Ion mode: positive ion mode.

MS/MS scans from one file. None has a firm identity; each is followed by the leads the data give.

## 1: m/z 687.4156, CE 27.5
add_peak(69.0706, 620) C5H9+
add_peak(81.0705, 1000) C6H9+
add_peak(93.0703, 351) C7H9+
add_peak(95.0860, 694) C7H11+
add_peak(107.0858, 420) C8H11+
add_peak(109.1014, 386) C8H13+
add_peak(123.1169, 356) C9H15+
add_peak(149.1324, 361) C11H17+
add_peak(291.2675, 345) C20H35O+
add_peak(309.2784, 754) C20H37O2+
Result: Best ion formula, uncertain: C32H63O15+.

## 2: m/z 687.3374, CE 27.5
add_peak(112.1123, 282) C7H14N+
add_peak(119.0492, 181) C8H7O+
add_peak(129.1386, 272) C7H17N2+
add_peak(145.0283, 384) C9H5O2+
add_peak(147.0439, 474) C9H7O2+
add_peak(163.0389, 624) C9H7O3+
add_peak(177.0545, 596) C10H9O3+
add_peak(220.0967, 601) C12H14NO3+
add_peak(234.1122, 440) C13H16NO3+
add_peak(687.3380, 1000) precursor
Result: Likely formula C38H46N4O8 ([M+H]+, ion C38H47N4O8+).
Possible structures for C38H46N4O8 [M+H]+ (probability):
  0.16 COc1cc(C=CC(=O)NCCCN(CCCCNCCCNC(=O)C=Cc2ccc(O)c(O)c2)C(=O)C=Cc2ccc(O)cc2)ccc1O (in silico)
  0.84 not listed

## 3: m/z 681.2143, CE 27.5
add_peak(71.0496, 13)
add_peak(85.0290, 29) C4H5O2+
add_peak(91.0548, 18) C7H7+
add_peak(93.0705, 11)
add_peak(147.0442, 11)
add_peak(153.0186, 51) C7H5O4+
add_peak(207.0652, 12)
add_peak(505.1387, 13)
add_peak(535.1573, 368) C27H28NaO10+
add_peak(681.2136, 1000) precursor
Result: Best ion formula, uncertain: C33H38NaO14+.
